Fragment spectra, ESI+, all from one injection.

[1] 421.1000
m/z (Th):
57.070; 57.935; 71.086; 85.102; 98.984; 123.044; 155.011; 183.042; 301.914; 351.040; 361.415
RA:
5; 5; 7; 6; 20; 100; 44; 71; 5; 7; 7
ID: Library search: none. No confident formula. By mass alone: 123.044 C7H7O2+, 85.102 C6H13+, 71.086 C5H11+. Observed at 8.4 min.

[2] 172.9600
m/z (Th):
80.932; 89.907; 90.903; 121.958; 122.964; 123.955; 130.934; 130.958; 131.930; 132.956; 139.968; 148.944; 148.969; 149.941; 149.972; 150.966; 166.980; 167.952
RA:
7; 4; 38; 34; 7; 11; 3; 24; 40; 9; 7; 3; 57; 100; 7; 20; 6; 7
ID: Likely inorganic or metal-containing ion. Observed at 8.4 min.

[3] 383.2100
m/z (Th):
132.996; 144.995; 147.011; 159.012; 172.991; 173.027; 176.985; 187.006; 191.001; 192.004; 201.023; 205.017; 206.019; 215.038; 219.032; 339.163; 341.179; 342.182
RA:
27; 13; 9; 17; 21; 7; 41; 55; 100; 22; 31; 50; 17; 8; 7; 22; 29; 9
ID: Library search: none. Candidate ion formulas, none certain: C17H35O7S+ 0.74. If right, neutral C17H34O7S, [M+H]+. Under C17H35O7S+: fragment formulas: 205.017 C7H9O5S+, 201.023 C8H9O4S+, 191.001 C6H7O5S+, 187.006 C7H7O4S+, 176.985 C5H5O5S+, 173.027 C7H9O3S+, 172.991 C6H5O4S+, 159.012 C6H7O3S+, 147.011 C5H7O3S+, 144.995 C5H5O3S+, 132.996 C4H5O3S+. Observed at 8.3 min.

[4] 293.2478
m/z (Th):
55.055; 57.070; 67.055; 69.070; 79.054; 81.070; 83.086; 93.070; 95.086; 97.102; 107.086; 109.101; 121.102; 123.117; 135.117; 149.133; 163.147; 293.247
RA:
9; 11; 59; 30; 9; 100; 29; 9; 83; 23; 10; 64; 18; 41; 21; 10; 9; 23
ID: Tentatively the lipid FA 18:3 methyl ester (C19H32O2, [M+H]+). Observed at 8.5 min.
Assigned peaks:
293.247: C19H33O2+ (precursor)
149.133: C11H17+
135.117: C10H15+
123.117: C9H15+
121.102: C9H13+
109.101: C8H13+
107.086: C8H11+
97.102: C7H13+
95.086: C7H11+
93.070: C7H9+
83.086: C6H11+
81.070: C6H9+
79.054: C6H7+
69.070: C5H9+
67.055: C5H7+
57.070: C4H9+
55.055: C4H7+

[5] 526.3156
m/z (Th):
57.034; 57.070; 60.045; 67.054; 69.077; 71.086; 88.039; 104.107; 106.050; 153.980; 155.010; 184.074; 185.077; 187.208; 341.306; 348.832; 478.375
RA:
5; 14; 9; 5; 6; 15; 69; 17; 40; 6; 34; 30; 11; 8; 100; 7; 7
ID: Tentatively the lipid LPS 18:0 (C24H48NO9P, [M+H]+). Observed at 8.5 min.
Assigned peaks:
341.306: C21H41O3+
184.074: C5H15NO4P+
155.010: C3H8O5P+
106.050: C3H8NO3+
104.107: C5H14NO+
88.039: C3H6NO2+
71.086: C5H11+
67.054: C5H7+
60.045: C2H6NO+
57.070: C4H9+
57.034: C3H5O+

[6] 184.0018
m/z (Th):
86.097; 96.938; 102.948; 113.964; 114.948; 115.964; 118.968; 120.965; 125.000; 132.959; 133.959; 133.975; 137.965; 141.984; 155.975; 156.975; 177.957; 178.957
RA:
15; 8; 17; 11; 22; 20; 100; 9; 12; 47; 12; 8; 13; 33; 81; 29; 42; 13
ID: Likely inorganic or metal-containing ion. Observed at 8.5 min.

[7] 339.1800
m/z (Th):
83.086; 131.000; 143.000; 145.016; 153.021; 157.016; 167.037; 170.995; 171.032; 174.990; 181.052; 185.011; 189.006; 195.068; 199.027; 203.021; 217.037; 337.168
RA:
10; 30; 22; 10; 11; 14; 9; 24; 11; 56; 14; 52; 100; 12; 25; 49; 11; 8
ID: Likely metal adduct ion. Observed at 8.3 min.

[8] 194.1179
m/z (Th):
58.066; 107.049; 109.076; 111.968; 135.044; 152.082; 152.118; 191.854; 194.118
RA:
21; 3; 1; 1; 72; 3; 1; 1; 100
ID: [M]+ of C11H16NO2; best candidate, uncertain: (4-carboxyphenyl)methyl-trimethylazanium, C[N+](C)(C)Cc1ccc(C(=O)O)cc1. Observed at 8.5 min.
Assigned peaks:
194.118: C11H16NO2+ (precursor)
135.044: C8H7O2+ loss of C3H9N
58.066: C3H8N+
Candidates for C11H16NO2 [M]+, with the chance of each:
0.58 (4-carboxyphenyl)methyl-trimethylazanium, C[N+](C)(C)Cc1ccc(C(=O)O)cc1
0.06 (3-carboxyphenyl)methyl-trimethylazanium, C[N+](C)(C)Cc1cccc(C(=O)O)c1
0.36 not listed

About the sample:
Organism: Mus musculus
MS platform: Q Exactive
Extract: methanol-water (1:1)
Method: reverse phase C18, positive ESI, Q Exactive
Material: jejunum
Data set: ABX 3D Mouse Plates 1-16
MassIVE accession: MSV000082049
